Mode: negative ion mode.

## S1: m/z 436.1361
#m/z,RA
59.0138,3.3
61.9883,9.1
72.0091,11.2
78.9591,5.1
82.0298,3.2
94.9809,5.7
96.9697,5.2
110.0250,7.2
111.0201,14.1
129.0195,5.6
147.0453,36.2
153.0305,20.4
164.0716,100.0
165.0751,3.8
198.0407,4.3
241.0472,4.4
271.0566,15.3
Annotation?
By mass alone: 153.0305 C6H5N2O3-, 129.0195 C5H5O4-, 111.0201 C4H3N2O2-, 110.0250 C5H4NO2-, 72.0091 C2H2NO2-. No confident formula. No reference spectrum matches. Energy setting: 27.5.

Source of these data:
Organism listed for the study: Allium macrostemon
MS platform: Q Exactive
Project: Reference metabolome of Allium macrostemon, several tissues, redundant spectra removed
